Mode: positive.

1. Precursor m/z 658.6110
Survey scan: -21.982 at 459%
#1 mz=55.0551, i=96, assignment=C4H7+
#2 mz=57.0707, i=177, assignment=C4H9+
#3 mz=67.0550, i=115, assignment=C5H7+
#4 mz=69.0706, i=250, assignment=C5H9+
#5 mz=71.0862, i=156, assignment=C5H11+
#6 mz=81.0704, i=239, assignment=C6H9+
#7 mz=83.0860, i=304, assignment=C6H11+
#8 mz=85.0653, i=40, assignment=C5H9O+
#9 mz=85.1017, i=101, assignment=C6H13+
#10 mz=93.0703, i=39, assignment=C7H9+
#11 mz=95.0859, i=289, assignment=C7H11+
#12 mz=97.1015, i=263, assignment=C7H13+
#13 mz=99.0808, i=28, assignment=C6H11O+
#14 mz=107.0857, i=42, assignment=C8H11+
#15 mz=109.1013, i=219, assignment=C8H13+
#16 mz=111.1170, i=102, assignment=C8H15+
#17 mz=121.1012, i=85, assignment=C9H13+
#18 mz=123.1169, i=107
#19 mz=125.1325, i=37, assignment=C9H17+
#20 mz=135.1167, i=83, assignment=C10H15+
#21 mz=137.1323, i=39, assignment=C10H17+
#22 mz=149.1323, i=59, assignment=C11H17+
#23 mz=151.1481, i=29, assignment=C11H19+
#24 mz=163.1479, i=33, assignment=C12H19+
#25 mz=262.2524, i=79, assignment=C18H32N+
#26 mz=264.2682, i=95, assignment=C18H34N+
#27 mz=265.2712, i=35
#28 mz=658.6098, i=999, assignment=precursor
Best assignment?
Probably Cer 41:1;O2, C41H81NO3, as [M+Na]+. This ion alone may not settle the call. (p = 0.85). Elutes at 19.6 min. CE 30.

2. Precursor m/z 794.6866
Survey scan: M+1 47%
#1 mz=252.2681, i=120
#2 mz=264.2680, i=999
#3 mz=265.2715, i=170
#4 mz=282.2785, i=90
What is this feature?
The ion is C48H92NO7+. Elutes at 19.7 min. CE 30.

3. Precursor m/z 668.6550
#1 mz=57.0707, i=989, assignment=C4H9+
#2 mz=60.0452, i=824
#3 mz=67.0549, i=249, assignment=C5H7+
#4 mz=69.0706, i=590, assignment=C5H9+
#5 mz=71.0862, i=911, assignment=C5H11+
#6 mz=81.0704, i=730, assignment=C6H9+
#7 mz=83.0861, i=746, assignment=C6H11+
#8 mz=85.1016, i=623, assignment=C6H13+
#9 mz=95.0859, i=999, assignment=C7H11+
#10 mz=97.1015, i=691, assignment=C7H13+
#11 mz=109.1014, i=782, assignment=C8H13+
#12 mz=111.1170, i=363, assignment=C8H15+
#13 mz=121.1011, i=240, assignment=C9H13+
#14 mz=123.1168, i=523
#15 mz=135.1167, i=249, assignment=C10H15+
#16 mz=137.1323, i=226, assignment=C10H17+
#17 mz=264.2682, i=453, assignment=C18H34N+
#18 mz=282.2787, i=477, assignment=C18H36NO+
#19 mz=300.2892, i=383, assignment=C18H38NO2+
#20 mz=313.2732, i=327, assignment=C19H37O3+
#21 mz=339.2888, i=689, assignment=C21H39O3+
#22 mz=341.3044, i=785, assignment=C21H41O3+
#23 mz=367.3199, i=763
#24 mz=369.3356, i=631, assignment=C23H45O3+
#25 mz=555.3969, i=246
#26 mz=557.4104, i=614
#27 mz=633.5816, i=432
#28 mz=634.5854, i=260
What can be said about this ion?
Best ion formula, uncertain: C42H86NO4+. (p = 0.59) The spectrum may be mixed. Elutes at 19.7 min. CE 30.

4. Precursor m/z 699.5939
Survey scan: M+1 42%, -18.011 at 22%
#1 mz=57.0707, i=425, assignment=C4H9+
#2 mz=69.0706, i=106, assignment=C5H9+
#3 mz=71.0862, i=428, assignment=C5H11+
#4 mz=73.0291, i=175, assignment=C3H5O2+
#5 mz=77.0062, i=59, assignment=C2H5OS+
#6 mz=83.0861, i=108, assignment=C6H11+
#7 mz=85.1017, i=309, assignment=C6H13+
#8 mz=89.0060, i=42, assignment=C3H5OS+
#9 mz=95.0859, i=45, assignment=C7H11+
#10 mz=97.1015, i=114, assignment=C7H13+
#11 mz=99.1172, i=46, assignment=C7H15+
#12 mz=105.0007, i=999, assignment=C3H5O2S+
#13 mz=109.1014, i=43, assignment=C8H13+
#14 mz=111.1170, i=75, assignment=C8H15+
#15 mz=123.0110, i=78, assignment=C3H7O3S+
#16 mz=384.3253, i=72
What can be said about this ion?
Likely formula C42H82O5S ([M+H]+, ion C42H83O5S+). (p = 0.71). Elutes at 19.7 min. CE 30.
Possible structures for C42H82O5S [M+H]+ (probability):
0.26 octadecyl 3-(3-octadecoxy-3-oxopropyl)sulfinylpropanoate, CCCCCCCCCCCCCCCCCCOC(=O)CCS(=O)CCC(=O)OCCCCCCCCCCCCCCCCCC
0.74 something else

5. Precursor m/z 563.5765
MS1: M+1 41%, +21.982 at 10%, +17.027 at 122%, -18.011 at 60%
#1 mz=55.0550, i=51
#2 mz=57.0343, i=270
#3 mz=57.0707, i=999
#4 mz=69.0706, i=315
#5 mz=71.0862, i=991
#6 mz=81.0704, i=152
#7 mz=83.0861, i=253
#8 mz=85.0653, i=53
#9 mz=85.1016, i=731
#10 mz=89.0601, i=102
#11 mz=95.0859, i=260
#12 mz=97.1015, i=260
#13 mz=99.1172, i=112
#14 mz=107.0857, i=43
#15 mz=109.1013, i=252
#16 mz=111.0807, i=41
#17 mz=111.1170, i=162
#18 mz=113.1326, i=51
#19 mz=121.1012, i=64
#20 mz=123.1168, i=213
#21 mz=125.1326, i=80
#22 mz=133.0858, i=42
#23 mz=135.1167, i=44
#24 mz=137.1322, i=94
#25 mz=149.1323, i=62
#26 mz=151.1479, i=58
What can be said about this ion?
By mass alone: 151.1479 C11H19+, 149.1323 C11H17+, 137.1322 C10H17+, 125.1326 C9H17+, 121.1012 C9H13+, 113.1326 C8H17+, 111.1170 C8H15+, 109.1013 C8H13+, 99.1172 C7H15+, 97.1015 C7H13+, 95.0859 C7H11+, 89.0601 C4H9O2+, 85.1016 C6H13+, 85.0653 C5H9O+, 83.0861 C6H11+, 81.0704 C6H9+, 71.0862 C5H11+, 69.0706 C5H9+. Elutes at 19.7 min. CE 30.

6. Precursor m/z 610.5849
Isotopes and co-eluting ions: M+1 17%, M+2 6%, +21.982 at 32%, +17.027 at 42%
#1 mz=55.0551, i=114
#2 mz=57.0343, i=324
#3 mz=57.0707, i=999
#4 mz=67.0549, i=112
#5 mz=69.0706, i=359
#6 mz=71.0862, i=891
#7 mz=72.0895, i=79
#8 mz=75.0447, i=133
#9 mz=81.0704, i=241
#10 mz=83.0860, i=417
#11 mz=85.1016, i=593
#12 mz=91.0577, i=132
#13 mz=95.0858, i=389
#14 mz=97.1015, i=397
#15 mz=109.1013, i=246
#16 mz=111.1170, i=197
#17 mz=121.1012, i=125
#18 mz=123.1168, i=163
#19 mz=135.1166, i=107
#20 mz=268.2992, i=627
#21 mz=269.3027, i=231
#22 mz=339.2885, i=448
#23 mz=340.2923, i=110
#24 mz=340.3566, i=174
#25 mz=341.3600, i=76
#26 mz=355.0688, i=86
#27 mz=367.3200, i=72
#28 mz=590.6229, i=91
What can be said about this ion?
By mass alone: 135.1166 C10H15+, 121.1012 C9H13+, 111.1170 C8H15+, 109.1013 C8H13+, 97.1015 C7H13+, 95.0858 C7H11+, 85.1016 C6H13+, 83.0860 C6H11+, 81.0704 C6H9+, 75.0447 C3H7O2+, 71.0862 C5H11+, 69.0706 C5H9+, 67.0549 C5H7+. Elutes at 19.7 min. CE 30.

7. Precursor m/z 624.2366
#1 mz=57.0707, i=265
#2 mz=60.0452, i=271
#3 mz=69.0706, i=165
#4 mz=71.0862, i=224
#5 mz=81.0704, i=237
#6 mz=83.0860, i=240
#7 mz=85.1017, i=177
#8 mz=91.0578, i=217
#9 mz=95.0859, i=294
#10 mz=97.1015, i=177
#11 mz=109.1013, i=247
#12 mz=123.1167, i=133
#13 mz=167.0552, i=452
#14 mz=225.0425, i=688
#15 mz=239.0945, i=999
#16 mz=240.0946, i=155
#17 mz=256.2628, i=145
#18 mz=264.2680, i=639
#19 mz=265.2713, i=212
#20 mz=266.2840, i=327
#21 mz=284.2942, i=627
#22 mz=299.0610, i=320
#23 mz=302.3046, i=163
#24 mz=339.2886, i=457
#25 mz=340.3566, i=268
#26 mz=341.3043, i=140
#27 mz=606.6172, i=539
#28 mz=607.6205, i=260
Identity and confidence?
By mass alone: 109.1013 C8H13+, 97.1015 C7H13+, 95.0859 C7H11+, 85.1017 C6H13+, 83.0860 C6H11+, 81.0704 C6H9+, 71.0862 C5H11+, 69.0706 C5H9+. The spectrum may be mixed. Elutes at 19.7 min. CE 30.

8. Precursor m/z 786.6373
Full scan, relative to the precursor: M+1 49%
#1 mz=55.0550, i=66, assignment=C4H7+
#2 mz=57.0343, i=71, assignment=C3H5O+
#3 mz=57.0707, i=193, assignment=C4H9+
#4 mz=67.0549, i=107, assignment=C5H7+
#5 mz=69.0706, i=180, assignment=C5H9+
#6 mz=71.0862, i=155, assignment=C5H11+
#7 mz=81.0704, i=187, assignment=C6H9+
#8 mz=83.0860, i=225, assignment=C6H11+
#9 mz=85.1017, i=112, assignment=C6H13+
#10 mz=93.0702, i=51, assignment=C7H9+
#11 mz=95.0859, i=259, assignment=C7H11+
#12 mz=97.0651, i=63, assignment=C6H9O+
#13 mz=97.1015, i=193, assignment=C7H13+
#14 mz=107.0856, i=63, assignment=C8H11+
#15 mz=109.1014, i=186, assignment=C8H13+
#16 mz=111.1169, i=110, assignment=C8H15+
#17 mz=121.1012, i=150, assignment=C9H13+
#18 mz=123.1167, i=109
#19 mz=135.1166, i=127, assignment=C10H15+
#20 mz=149.1323, i=69, assignment=C11H17+
#21 mz=184.0731, i=999, assignment=C5H15NO4P+
#22 mz=339.2886, i=919
#23 mz=340.2918, i=193
#24 mz=350.3773, i=141
#25 mz=363.3615, i=53, assignment=C25H47O+
#26 mz=367.3198, i=77
#27 mz=395.3505, i=60
#28 mz=448.3538, i=150
Identity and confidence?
Best ion formula, uncertain: C45H89NO7P+. (p = 0.58). Elutes at 19.7 min. CE 30.

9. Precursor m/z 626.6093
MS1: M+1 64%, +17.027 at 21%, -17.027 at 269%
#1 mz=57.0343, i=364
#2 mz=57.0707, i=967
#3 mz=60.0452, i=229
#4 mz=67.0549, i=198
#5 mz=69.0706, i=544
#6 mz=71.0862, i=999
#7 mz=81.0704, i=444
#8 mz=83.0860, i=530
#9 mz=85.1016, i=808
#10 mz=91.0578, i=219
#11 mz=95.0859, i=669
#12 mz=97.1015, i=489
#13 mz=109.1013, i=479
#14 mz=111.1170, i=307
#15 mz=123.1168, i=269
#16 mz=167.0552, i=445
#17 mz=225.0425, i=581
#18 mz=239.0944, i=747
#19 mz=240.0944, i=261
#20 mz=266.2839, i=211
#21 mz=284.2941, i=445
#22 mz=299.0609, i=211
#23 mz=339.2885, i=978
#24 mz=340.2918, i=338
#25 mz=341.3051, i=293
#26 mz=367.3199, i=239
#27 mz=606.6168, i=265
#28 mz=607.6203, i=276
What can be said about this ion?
By mass alone: 111.1170 C8H15+, 109.1013 C8H13+, 97.1015 C7H13+, 95.0859 C7H11+, 85.1016 C6H13+, 83.0860 C6H11+, 81.0704 C6H9+, 71.0862 C5H11+, 69.0706 C5H9+, 67.0549 C5H7+. Elutes at 19.7 min. CE 30.

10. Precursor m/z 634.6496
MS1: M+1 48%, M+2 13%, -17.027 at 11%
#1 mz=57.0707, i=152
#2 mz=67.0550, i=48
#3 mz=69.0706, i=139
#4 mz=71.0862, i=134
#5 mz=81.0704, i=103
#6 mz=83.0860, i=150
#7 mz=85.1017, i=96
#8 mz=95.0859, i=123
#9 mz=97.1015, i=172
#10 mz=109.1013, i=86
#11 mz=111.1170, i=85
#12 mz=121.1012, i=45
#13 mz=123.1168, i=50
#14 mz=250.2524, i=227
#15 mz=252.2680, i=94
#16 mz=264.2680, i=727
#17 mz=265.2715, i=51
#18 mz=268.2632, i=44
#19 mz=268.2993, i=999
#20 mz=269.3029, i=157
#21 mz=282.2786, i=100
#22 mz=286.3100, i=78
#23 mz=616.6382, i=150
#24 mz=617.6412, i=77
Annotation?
Likely formula C42H83NO2 ([M+H]+, ion C42H84NO2+). Elutes at 19.7 min. CE 30.

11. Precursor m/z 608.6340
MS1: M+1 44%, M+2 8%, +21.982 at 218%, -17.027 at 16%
#1 mz=55.0551, i=48, assignment=C4H7+
#2 mz=57.0343, i=71, assignment=C3H5O+
#3 mz=57.0707, i=376, assignment=C4H9+
#4 mz=67.0550, i=51, assignment=C5H7+
#5 mz=69.0706, i=129, assignment=C5H9+
#6 mz=71.0862, i=319, assignment=C5H11+
#7 mz=81.0704, i=135, assignment=C6H9+
#8 mz=83.0860, i=164, assignment=C6H11+
#9 mz=85.1017, i=227, assignment=C6H13+
#10 mz=95.0859, i=175, assignment=C7H11+
#11 mz=97.1015, i=192, assignment=C7H13+
#12 mz=109.1014, i=95, assignment=C8H13+
#13 mz=111.1170, i=104, assignment=C8H15+
#14 mz=123.1168, i=74
#15 mz=268.2993, i=999
#16 mz=269.3027, i=174
#17 mz=286.3098, i=92
#18 mz=339.2888, i=110
#19 mz=340.3567, i=285
#20 mz=341.3599, i=65
#21 mz=590.6226, i=168, assignment=C40H80NO+
#22 mz=591.6260, i=85
Which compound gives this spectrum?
Likely formula C40H81NO2 ([M+H]+, ion C40H82NO2+). (p = 0.83). Elutes at 19.7 min. CE 30.
Possible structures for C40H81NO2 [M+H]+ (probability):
0.30 N-[(2S,3R)-3-hydroxyoctadecan-2-yl]docosanamide, CCCCCCCCCCCCCCCCCCCCCC(=O)NC(C)C(O)CCCCCCCCCCCCCCC
0.70 something else

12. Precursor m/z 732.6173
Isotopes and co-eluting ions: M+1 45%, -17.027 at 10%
#1 mz=57.0707, i=110, assignment=C4H9+
#2 mz=71.0862, i=126, assignment=C5H11+
#3 mz=85.1017, i=95, assignment=C6H13+
#4 mz=102.9851, i=173, assignment=C3H3O2S+
#5 mz=120.9954, i=999, assignment=C3H5O3S+
#6 mz=184.0731, i=50
#7 mz=193.0163, i=190
Which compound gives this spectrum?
Best ion formula, uncertain: C42H86NO6S+. (p = 0.68). Elutes at 19.7 min. CE 30.
Possible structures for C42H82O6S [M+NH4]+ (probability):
0.24 octadecyl 3-(3-octadecoxy-3-oxopropyl)sulfonylpropanoate, CCCCCCCCCCCCCCCCCCOC(=O)CCS(=O)(=O)CCC(=O)OCCCCCCCCCCCCCCCCCC
0.76 something else

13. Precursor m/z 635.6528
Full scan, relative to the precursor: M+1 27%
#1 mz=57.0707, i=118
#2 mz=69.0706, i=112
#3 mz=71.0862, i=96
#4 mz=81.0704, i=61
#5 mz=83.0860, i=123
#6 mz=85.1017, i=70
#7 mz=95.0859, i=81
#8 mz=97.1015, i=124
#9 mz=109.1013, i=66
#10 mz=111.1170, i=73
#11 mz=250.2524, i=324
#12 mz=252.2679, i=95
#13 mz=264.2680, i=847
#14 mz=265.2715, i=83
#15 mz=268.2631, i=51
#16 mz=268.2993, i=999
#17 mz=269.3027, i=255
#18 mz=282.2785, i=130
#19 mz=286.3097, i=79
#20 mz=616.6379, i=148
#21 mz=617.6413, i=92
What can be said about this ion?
The ion is C42H84NO2+. What was isolated is the M+1 isotope of that ion. Elutes at 19.7 min. CE 30.

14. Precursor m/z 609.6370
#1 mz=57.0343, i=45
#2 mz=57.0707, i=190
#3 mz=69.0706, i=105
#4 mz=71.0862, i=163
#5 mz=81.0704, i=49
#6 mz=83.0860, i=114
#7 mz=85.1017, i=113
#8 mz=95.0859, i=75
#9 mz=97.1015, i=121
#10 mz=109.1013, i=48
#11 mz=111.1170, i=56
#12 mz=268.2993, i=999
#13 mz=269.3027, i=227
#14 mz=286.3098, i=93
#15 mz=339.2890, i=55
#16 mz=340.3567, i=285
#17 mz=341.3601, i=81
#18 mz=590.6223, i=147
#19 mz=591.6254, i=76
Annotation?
The ion is C40H82NO2+. What was isolated is the M+1 isotope of that ion. The spectrum may be mixed. Elutes at 19.7 min. CE 30.

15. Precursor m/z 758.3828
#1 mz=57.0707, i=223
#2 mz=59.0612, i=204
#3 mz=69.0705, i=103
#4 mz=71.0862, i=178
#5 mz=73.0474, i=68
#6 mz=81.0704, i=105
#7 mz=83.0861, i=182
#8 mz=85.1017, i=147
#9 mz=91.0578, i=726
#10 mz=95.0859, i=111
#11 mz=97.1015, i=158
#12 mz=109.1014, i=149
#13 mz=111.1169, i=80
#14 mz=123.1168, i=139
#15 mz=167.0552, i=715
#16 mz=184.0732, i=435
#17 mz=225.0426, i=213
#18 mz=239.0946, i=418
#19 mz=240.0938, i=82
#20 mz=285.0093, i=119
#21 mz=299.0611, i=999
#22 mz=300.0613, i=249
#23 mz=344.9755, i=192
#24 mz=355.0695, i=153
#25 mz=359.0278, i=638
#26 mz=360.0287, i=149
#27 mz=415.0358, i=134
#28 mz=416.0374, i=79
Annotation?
By mass alone: 111.1169 C8H15+, 109.1014 C8H13+, 97.1015 C7H13+, 95.0859 C7H11+, 85.1017 C6H13+, 83.0861 C6H11+, 81.0704 C6H9+, 71.0862 C5H11+, 69.0705 C5H9+. The spectrum may be mixed. Elutes at 19.7 min. CE 30.

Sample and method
Organism: Cricetulus griseus
Mass spectrometer: Thermo Q Exactive Orbitrap
Study design: Lipidomics of Golgi membrane from Chinese hamster ovary cells to detect short acyl chain phosphatidylcholines. The finding suggests how short phosphatidic acid and diacylglycerol could be generated for COPI vesicle fission. Only one run is present, so there is no comparison.
Sample metadata: extract: acidified chloroform/methanol (1:2); material: Golgi membrane from CHO cells; chromatography: Reversed phase; ACQUITY BEH C8 column (2.1 × 100 mm, 1.7 µm); Golgi membrane sample
Study: Analysis of short chain phosphatidylcholine (PC) on the Golgi membrane
Repository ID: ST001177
